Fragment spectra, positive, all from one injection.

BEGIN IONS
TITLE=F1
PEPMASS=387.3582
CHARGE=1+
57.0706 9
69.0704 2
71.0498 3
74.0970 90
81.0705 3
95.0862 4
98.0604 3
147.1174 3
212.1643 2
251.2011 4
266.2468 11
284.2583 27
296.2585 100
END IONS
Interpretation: Best ion formula, uncertain: C22H47N2O3+. tR 480 s.

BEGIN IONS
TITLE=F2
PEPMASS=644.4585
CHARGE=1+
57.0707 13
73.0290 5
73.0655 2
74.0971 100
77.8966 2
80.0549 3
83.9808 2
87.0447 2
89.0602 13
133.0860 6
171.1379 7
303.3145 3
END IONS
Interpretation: Formula candidates: C31H66NO12+ (score 0.67, explains 58%). Under C31H66NO12+: fragments: 171.1379 C10H19O2+, 133.0860 C6H13O3+, 89.0602 C4H9O2+, 73.0290 C3H5O2+, 57.0707 C4H9+. tR 469 s.

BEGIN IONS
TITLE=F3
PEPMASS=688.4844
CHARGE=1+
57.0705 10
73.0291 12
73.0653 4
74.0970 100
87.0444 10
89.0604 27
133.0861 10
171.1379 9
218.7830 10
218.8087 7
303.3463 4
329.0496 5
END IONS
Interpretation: Formula candidates: C33H70NO13+ (score 0.69, explains 70%). Under C33H70NO13+: fragments: 171.1379 C10H19O2+, 133.0861 C6H13O3+, 89.0604 C4H9O2+, 87.0444 C4H7O2+, 73.0653 C4H9O+, 73.0291 C3H5O2+, 57.0705 C4H9+. tR 472 s.

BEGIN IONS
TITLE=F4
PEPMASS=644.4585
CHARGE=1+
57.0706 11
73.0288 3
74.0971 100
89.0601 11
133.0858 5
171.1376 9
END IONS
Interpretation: Low-mass fragments fit 89.0601 C4H9O2+, 74.0971 C4H12N+. tR 475 s.

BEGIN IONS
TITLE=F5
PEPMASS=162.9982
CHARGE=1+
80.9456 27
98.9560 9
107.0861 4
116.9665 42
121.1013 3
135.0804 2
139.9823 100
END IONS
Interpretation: Likely inorganic or metal-containing ion. Estimated probability 0.80. tR 475 s.

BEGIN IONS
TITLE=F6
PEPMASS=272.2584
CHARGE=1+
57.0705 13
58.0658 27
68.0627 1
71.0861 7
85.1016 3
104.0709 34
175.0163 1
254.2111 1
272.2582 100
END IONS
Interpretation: Likely 2-(Dodecyldimethylammonio)acetate, CCCCCCCCCCCC[N+](C)(C)CC(=O)[O-] or a close isomer (C16H33NO2, [M+H]+). Class: Carboxylic acids and derivatives. Estimated probability 0.82. tR 498 s.
Chance of each structure for C16H33NO2 [M+H]+: 0.82 2-(Dodecyldimethylammonio)acetate, CCCCCCCCCCCC[N+](C)(C)CC(=O)[O-]; 0.18 not listed
Assigned peaks: 272.2582 = precursor; 104.0709 = C4H10NO2+ (C12H24 lost); 85.1016 = C6H13+ (C10H21NO2 lost); 71.0861 = C5H11+; 58.0658 = C3H8N+; 57.0705 = C4H9+

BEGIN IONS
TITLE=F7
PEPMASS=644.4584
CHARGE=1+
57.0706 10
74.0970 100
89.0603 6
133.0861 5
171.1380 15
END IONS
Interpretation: Formula candidates: C31H66NO12+ (score 0.68, explains 62%). Under C31H66NO12+: assigned ions: 171.1380 C10H19O2+, 133.0861 C6H13O3+, 89.0603 C4H9O2+, 57.0706 C4H9+. tR 480 s.

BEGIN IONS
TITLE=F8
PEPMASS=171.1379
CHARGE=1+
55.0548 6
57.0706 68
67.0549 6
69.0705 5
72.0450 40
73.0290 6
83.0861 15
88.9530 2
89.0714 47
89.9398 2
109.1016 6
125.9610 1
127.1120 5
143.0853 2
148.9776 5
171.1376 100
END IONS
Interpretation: The ion is C10H19O2+. A better scan would help confirm this. tR 501 s.

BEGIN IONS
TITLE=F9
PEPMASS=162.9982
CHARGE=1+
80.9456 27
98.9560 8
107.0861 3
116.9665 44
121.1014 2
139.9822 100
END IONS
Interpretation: Likely inorganic or metal-containing ion. Estimated probability 0.80. tR 493 s.

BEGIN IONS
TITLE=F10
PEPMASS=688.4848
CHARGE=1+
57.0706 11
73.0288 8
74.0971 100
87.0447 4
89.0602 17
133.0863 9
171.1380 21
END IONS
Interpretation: Low-mass fragments fit 133.0863 C6H13O3+, 89.0602 C4H9O2+, 74.0971 C4H12N+, 73.0288 C3H5O2+. Possible markers: 89.0602 (polyethylene glycol unit). Formula candidates: C33H70NO13+ (score 0.37, explains 62%). tR 486 s.

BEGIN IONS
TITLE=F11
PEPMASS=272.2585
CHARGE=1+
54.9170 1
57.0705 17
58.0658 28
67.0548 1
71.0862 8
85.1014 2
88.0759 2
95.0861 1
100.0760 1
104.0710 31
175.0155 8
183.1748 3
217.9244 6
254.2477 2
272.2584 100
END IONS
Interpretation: Likely 2-(Dodecyldimethylammonio)acetate, CCCCCCCCCCCC[N+](C)(C)CC(=O)[O-] or a close isomer (C16H33NO2, [M+H]+). Class: Carboxylic acids and derivatives. Estimated probability 0.81. tR 504 s.
Chance of each structure for C16H33NO2 [M+H]+: 0.81 2-(Dodecyldimethylammonio)acetate, CCCCCCCCCCCC[N+](C)(C)CC(=O)[O-]; 0.19 not listed
Assigned peaks: 272.2584 = precursor; 183.1748 = C12H23O+ (C4H11NO lost); 104.0710 = C4H10NO2+ (C12H24 lost); 88.0759 = C4H10NO+ (C12H24O lost); 85.1014 = C6H13+ (C10H21NO2 lost); 71.0862 = C5H11+; 58.0658 = C3H8N+; 57.0705 = C4H9+

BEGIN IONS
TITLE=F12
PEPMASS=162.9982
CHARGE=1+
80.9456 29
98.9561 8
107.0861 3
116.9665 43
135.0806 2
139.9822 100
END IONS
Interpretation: Likely inorganic or metal-containing ion. Estimated probability 0.80. tR 487 s.

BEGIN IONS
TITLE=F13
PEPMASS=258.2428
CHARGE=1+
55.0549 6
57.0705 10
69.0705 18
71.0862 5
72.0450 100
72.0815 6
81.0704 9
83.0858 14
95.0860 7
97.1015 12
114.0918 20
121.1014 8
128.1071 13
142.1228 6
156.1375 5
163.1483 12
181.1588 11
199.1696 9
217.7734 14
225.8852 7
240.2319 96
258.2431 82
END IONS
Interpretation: Ion C15H32NO2+, likely [M+H]+ of C15H31NO2; structure open. Estimated probability 0.84. tR 499 s.
Assigned peaks: 258.2431 = precursor; 199.1696 = C12H23O2+ (C3H9N lost); 181.1588 = C12H21O+ (C3H11NO lost); 163.1483 = C12H19+ (C3H13NO2 lost); 142.1228 = C8H16NO+ (C7H16O lost); 128.1071 = C7H14NO+ (C8H18O lost); 121.1014 = C9H13+ (C6H19NO2 lost); 114.0918 = C6H12NO+ (C9H20O lost); 97.1015 = C7H13+ (C8H19NO2 lost); 95.0860 = C7H11+ (C8H21NO2 lost); 83.0858 = C6H11+ (C9H21NO2 lost); 81.0704 = C6H9+ (C9H23NO2 lost); 72.0815 = C4H10N+ (C11H22O2 lost); 72.0450 = C3H6NO+ (C12H26O lost); 71.0862 = C5H11+ (C10H21NO2 lost); 69.0705 = C5H9+ (C10H23NO2 lost); 57.0705 = C4H9+; 55.0549 = C4H7+

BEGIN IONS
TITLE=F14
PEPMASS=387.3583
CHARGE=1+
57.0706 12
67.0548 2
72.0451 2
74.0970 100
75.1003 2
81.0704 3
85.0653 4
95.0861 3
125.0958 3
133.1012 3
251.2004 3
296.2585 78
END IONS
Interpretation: Best ion formula, uncertain: C22H47N2O3+. Estimated probability 0.61. tR 486 s.
Assigned peaks: 74.0970 = C4H12N+; 57.0706 = C4H9+

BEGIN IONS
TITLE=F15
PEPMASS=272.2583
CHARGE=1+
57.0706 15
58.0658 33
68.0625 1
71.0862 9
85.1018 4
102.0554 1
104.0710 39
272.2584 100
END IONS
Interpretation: Likely 2-(Dodecyldimethylammonio)acetate, CCCCCCCCCCCC[N+](C)(C)CC(=O)[O-] or a close isomer (C16H33NO2, [M+H]+). Estimated probability 0.82. tR 492 s.
Chance of each structure for C16H33NO2 [M+H]+: 0.82 2-(Dodecyldimethylammonio)acetate, CCCCCCCCCCCC[N+](C)(C)CC(=O)[O-]; 0.18 not listed
Assigned peaks: 272.2584 = precursor; 104.0710 = C4H10NO2+ (C12H24 lost); 85.1018 = C6H13+ (C10H21NO2 lost); 71.0862 = C5H11+; 58.0658 = C3H8N+; 57.0706 = C4H9+

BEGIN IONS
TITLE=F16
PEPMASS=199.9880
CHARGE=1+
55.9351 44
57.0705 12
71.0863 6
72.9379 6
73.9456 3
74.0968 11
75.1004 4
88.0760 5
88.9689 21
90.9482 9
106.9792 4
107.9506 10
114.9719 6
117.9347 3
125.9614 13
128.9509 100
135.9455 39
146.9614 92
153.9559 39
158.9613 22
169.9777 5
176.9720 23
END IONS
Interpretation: Likely inorganic or metal-containing ion. Estimated probability 0.80. tR 493 s.

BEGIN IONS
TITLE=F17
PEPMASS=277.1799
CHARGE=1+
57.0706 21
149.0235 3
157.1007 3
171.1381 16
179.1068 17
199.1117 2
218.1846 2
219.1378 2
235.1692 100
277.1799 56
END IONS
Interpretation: Tentatively (2,6-ditert-butyl-4-formylphenyl) acetate, CC(=O)Oc1c(C(C)(C)C)cc(C=O)cc1C(C)(C)C or a related isomer (C17H24O3, [M+H]+). Estimated probability 0.50. tR 498 s.
Chance of each structure for C17H24O3 [M+H]+: 0.23 (2,6-ditert-butyl-4-formylphenyl) acetate, CC(=O)Oc1c(C(C)(C)C)cc(C=O)cc1C(C)(C)C; 0.05 (2,4-ditert-butyl-6-formylphenyl) acetate, CC(=O)Oc1c(C=O)cc(C(C)(C)C)cc1C(C)(C)C; 0.03 (3,6-ditert-butyl-2-formylphenyl) acetate, CC(=O)Oc1c(C(C)(C)C)ccc(C(C)(C)C)c1C=O; 0.03 CC(=O)OC=C1C=C(C(C)(C)C)C(=O)C(C(C)(C)C)=C1; 0.66 not listed
Assigned peaks: 277.1799 = precursor; 235.1692 = C15H23O2+ (C2H2O lost); 179.1068 = C11H15O2+ (C6H10O lost); 171.1381 = C10H19O2+ (C7H6O lost); 57.0706 = C4H9+

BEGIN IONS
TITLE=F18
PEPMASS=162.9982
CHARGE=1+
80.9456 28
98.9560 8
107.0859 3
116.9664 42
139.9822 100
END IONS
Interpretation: Likely inorganic or metal-containing ion. Estimated probability 0.80. tR 499 s.

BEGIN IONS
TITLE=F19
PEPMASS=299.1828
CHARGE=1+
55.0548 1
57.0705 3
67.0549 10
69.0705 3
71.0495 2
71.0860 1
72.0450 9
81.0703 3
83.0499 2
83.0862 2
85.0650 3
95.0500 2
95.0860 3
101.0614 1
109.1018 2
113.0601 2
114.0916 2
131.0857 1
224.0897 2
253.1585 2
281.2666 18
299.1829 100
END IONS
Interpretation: Low-mass fragments fit 131.0857 C10H11+, 114.0916 C6H12NO+, 109.1018 C8H13+, 95.0860 C7H11+, 85.0650 C5H9O+, 83.0862 C6H11+, 83.0499 C5H7O+, 81.0703 C6H9+, 72.0450 C3H6NO+, 71.0860 C5H11+, 71.0495 C4H7O+, 69.0705 C5H9+, 67.0549 C5H7+, 57.0705 C4H9+, 55.0548 C4H7+. tR 496 s.

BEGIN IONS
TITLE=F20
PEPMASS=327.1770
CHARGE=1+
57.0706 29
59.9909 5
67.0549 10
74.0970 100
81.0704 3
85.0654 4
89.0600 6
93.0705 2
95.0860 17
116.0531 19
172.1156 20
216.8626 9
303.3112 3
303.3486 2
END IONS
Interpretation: Low-mass fragments fit 95.0860 C7H11+, 89.0600 C4H9O2+, 74.0970 C4H12N+, 67.0549 C5H7+. tR 485 s.

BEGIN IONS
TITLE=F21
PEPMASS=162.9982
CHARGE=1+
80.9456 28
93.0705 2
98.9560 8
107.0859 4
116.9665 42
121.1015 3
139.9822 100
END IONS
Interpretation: Likely inorganic or metal-containing ion. Estimated probability 0.80. tR 481 s.

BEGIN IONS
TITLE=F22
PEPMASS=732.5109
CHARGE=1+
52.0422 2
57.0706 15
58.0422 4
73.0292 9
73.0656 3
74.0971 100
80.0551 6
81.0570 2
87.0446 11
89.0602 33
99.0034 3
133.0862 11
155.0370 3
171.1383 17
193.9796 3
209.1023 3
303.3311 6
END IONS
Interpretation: Formula candidates: C35H74NO14+ (score 0.50, explains 58%). Under C35H74NO14+: main product ions: 171.1383 C10H19O2+, 133.0862 C6H13O3+, 89.0602 C4H9O2+, 87.0446 C4H7O2+, 73.0292 C3H5O2+, 57.0706 C4H9+. tR 489 s.

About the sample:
Acquired on: Q Exactive HF
Preparation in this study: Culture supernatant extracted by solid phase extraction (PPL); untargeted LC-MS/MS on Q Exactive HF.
Run type: medium control
Extract: solid phase extraction (PPL)
Title: Iron Oxidizing Bacteria Exo-Metabolomics
MassIVE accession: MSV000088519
